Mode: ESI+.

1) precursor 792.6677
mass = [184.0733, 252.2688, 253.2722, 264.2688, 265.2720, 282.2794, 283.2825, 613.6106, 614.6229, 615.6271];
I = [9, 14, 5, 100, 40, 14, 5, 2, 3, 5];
annotation = ["", "C17H34N+", "", "C18H34N+", "", "C18H36NO+", "", "", "", ""]
-> Tentatively the lipid HexCer 42:2;O2 (C48H91NO8, [M+H-H2O]+). tR 60.2 min.

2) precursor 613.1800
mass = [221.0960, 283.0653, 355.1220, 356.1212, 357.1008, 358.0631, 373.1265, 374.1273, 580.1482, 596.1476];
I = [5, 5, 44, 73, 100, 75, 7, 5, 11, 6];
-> Ranked ion formulas (unconfirmed): C33H29N2O10+, score 0.11; C25H33N4O12S+, score 0.09. tR 57.4 min.

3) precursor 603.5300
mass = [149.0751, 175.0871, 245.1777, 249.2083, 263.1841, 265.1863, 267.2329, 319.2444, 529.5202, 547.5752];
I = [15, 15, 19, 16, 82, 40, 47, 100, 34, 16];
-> Composition C39H71O4+; not identified further. A better scan would help confirm this. tR 56.2 min.

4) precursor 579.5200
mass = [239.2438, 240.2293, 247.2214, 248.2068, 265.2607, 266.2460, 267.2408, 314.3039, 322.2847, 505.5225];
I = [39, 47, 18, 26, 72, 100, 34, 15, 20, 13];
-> Losses from the precursor: C2H2O3 to 505.5225. tR 60.1 min.

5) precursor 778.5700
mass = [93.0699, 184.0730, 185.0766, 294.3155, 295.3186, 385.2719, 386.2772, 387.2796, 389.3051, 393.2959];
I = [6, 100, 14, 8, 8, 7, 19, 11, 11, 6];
annotation = ["C7H9+", "C5H15NO4P+", "", "C20H40N+", "", "", "", "", "C25H41O3+", ""]
-> Best ion formula, uncertain: C45H81NO7P+. A better scan would help confirm this. tR 56.6 min.

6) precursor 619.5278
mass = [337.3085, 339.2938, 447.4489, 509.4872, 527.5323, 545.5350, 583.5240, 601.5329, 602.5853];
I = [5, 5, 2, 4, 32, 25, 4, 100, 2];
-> Reads as inorganic or metal-containing ion. tR 58.3 min.

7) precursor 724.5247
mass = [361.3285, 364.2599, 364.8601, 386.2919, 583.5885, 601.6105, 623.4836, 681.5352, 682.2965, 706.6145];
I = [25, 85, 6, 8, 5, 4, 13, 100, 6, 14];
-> Best ion formula, uncertain: C41H75NO7P+. tR 57.1 min.

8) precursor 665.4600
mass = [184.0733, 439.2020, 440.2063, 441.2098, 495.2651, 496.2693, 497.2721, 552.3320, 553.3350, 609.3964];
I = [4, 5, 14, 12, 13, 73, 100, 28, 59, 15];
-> Best ion formula, uncertain: C42H64O4P+. What was isolated is the M+2 isotope of that ion. tR 57.7 min.

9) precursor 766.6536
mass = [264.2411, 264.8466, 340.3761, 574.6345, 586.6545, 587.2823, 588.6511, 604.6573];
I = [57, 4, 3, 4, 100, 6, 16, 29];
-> Composition C46H88NO7+; not identified further. A better scan would help confirm this. tR 60.3 min.

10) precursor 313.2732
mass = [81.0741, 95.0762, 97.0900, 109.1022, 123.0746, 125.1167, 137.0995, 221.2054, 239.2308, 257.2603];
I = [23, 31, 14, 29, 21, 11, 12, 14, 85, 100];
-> Composition C19H37O3+; not identified further. A better scan would help confirm this. Some main peaks are unassigned, so the spectrum may be mixed. tR 59.7 min.

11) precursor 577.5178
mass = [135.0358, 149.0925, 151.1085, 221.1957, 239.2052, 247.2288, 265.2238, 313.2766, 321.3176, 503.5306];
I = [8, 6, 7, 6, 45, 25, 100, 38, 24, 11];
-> Composition C37H69O4+; not identified further. A better scan would help confirm this. tR 60.0 min.

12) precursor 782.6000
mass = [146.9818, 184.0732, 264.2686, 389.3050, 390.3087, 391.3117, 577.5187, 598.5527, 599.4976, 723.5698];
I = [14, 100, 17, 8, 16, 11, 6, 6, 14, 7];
annotation = ["", "C5H15NO4P+", "C18H34N+", "C25H41O3+", "", "", "C37H69O4+", "", "", "C43H80O6P+ loss of C2H5NO"]
-> Best ion formula, uncertain: C45H85NO7P+. A better scan would help confirm this. tR 59.4 min.

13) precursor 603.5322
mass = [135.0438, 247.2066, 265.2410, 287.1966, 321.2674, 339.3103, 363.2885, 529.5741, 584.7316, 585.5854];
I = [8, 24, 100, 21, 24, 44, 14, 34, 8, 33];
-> Best ion formula, uncertain: C39H71O4+. A better scan would help confirm this. Some main peaks are unassigned, so the spectrum may be mixed. tR 60.4 min.

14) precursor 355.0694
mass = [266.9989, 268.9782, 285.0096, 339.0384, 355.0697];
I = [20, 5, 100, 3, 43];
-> Reads as siloxane background ion. tR 59.1 min.

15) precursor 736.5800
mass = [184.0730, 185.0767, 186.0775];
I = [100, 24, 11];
annotation = ["C5H15NO4P+", "", ""]
-> Tentatively the lipid PC O-32:0;O (C40H82NO8P, [M+H]+). tR 57.7 min.

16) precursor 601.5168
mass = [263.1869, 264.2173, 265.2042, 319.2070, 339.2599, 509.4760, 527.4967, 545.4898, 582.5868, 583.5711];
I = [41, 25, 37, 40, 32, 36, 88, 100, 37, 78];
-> Best ion formula, uncertain: C39H69O4+. A better scan would help confirm this. Some main peaks are unassigned, so the spectrum may be mixed. tR 58.3 min.

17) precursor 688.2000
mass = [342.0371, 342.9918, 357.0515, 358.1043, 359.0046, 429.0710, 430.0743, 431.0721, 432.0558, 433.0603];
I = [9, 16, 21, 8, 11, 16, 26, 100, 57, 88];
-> Ranked ion formulas (unconfirmed): C29H39NO16P+, score 0.09. tR 60.0 min.

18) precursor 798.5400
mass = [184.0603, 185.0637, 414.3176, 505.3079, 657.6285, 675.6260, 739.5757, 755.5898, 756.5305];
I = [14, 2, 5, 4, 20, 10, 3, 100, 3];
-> Composition C45H78NNaO7P+; not identified further. A better scan would help confirm this. Some main peaks are unassigned, so the spectrum may be mixed. tR 56.8 min.

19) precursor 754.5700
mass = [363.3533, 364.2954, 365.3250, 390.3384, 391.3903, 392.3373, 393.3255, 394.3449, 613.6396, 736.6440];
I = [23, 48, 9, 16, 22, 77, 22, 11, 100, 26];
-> Best ion formula, uncertain: C43H81NO7P+. A better scan would help confirm this. tR 58.5 min.

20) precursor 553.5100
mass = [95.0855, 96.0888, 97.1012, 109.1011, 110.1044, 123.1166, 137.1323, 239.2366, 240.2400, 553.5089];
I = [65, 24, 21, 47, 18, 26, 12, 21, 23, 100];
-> Fragments with one fitting formula: 137.1323 C10H17+, 123.1166 C9H15+, 109.1011 C8H13+, 97.1012 C7H13+, 95.0855 C7H11+. tR 59.8 min.

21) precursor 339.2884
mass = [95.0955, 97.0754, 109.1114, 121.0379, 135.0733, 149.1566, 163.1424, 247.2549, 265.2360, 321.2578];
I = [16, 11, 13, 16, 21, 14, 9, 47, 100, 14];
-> Composition C21H39O3+; not identified further. A better scan would help confirm this. Some main peaks are unassigned, so the spectrum may be mixed. tR 60.1 min.

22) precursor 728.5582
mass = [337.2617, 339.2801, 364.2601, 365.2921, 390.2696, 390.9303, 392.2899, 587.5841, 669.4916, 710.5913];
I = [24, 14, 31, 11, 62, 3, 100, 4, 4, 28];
annotation = ["C20H35NO3+•", "", "C18H39NO4P+", "C22H39NO3+•", "", "", "", "", "", ""]
-> Best ion formula, uncertain: C41H79NO7P+. tR 59.3 min.

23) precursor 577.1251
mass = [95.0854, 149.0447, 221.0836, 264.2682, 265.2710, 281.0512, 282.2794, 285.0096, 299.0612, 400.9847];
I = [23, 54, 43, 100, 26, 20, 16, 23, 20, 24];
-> Fragments with one fitting formula: 95.0854 C7H11+. tR 57.5 min.

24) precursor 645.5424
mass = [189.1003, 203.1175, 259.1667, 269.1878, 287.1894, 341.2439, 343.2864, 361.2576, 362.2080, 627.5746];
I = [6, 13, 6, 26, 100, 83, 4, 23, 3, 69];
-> Composition C41H73O5+; not identified further. A better scan would help confirm this. Some main peaks are unassigned, so the spectrum may be mixed. tR 60.5 min.

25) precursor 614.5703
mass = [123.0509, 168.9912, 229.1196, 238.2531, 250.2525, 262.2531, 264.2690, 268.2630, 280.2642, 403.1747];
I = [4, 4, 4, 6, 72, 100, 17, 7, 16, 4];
annotation = ["", "", "", "C16H32N+", "C17H32N+", "C18H32N+", "C18H34N+", "C17H34NO+", "C18H34NO+", ""]
-> Tentatively the lipid Cer 37:0;O4 (C37H75NO5, [M+H]+). A better scan would help confirm this. tR 59.7 min.

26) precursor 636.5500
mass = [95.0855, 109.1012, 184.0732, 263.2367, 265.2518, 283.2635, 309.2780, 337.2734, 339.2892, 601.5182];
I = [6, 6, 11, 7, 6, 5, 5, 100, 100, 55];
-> Fragments with one fitting formula: 109.1012 C8H13+, 95.0855 C7H11+. tR 58.2 min.

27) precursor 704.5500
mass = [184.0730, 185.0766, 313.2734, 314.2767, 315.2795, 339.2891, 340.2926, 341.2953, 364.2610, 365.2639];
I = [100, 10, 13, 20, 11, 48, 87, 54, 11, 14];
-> Best ion formula, uncertain: C39H77NO7P+. What was isolated is the M+2 isotope of that ion. tR 56.9 min.

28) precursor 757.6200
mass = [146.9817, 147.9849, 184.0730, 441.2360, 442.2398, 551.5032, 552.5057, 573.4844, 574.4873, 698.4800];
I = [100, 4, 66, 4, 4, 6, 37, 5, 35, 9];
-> Composition C43H86N2O6P+; not identified further. tR 55.1 min.

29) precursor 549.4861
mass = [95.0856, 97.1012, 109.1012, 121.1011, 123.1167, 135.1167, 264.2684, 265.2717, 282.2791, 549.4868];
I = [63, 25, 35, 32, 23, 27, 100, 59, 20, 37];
annotation = ["C7H11+", "C7H13+", "C8H13+", "C9H13+", "C9H15+", "C10H15+", "", "", "", "C35H65O4+ precursor"]
-> Best ion formula, uncertain: C35H65O4+. A better scan would help confirm this. tR 57.6 min.

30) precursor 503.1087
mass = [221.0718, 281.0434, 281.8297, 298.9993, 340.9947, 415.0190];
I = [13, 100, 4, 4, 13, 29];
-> Reads as siloxane background ion. A better scan would help confirm this. tR 55.5 min.

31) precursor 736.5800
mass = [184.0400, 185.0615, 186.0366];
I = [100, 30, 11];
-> Best ion formula, uncertain: C40H83NO8P+. A better scan would help confirm this. tR 56.1 min.

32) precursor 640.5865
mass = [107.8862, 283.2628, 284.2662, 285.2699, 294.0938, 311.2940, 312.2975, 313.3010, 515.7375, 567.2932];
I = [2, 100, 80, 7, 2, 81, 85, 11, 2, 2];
annotation = ["", "C18H35O2+", "", "", "", "C20H39O2+", "", "", "", ""]
-> Best ion formula, uncertain: C39H78NO5+. tR 60.0 min.

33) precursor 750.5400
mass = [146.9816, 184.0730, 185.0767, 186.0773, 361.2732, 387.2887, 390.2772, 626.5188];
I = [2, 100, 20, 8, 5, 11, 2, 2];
annotation = ["", "C5H15NO4P+", "", "", "C23H37O3+", "C25H39O3+", "", ""]
-> Best ion formula, uncertain: C43H77NO7P+. Class: Glycerophospholipids. tR 56.5 min.

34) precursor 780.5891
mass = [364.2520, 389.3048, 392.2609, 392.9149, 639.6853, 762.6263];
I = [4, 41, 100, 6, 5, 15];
annotation = ["", "C25H41O3+", "", "", "", ""]
-> Best ion formula, uncertain: C45H83NO7P+. tR 60.0 min.

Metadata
Organism: Mus musculus
Instrument: LTQ Orbitrap Velos
Preparation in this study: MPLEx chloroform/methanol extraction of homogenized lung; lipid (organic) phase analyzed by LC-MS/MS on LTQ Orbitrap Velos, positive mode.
Material: lung
Method: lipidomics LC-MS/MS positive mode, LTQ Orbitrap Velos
Time: 4 days
Data set: Mouse lung lipidome response to a wild type infectious clone of H7N9 Influenza virus and mutants
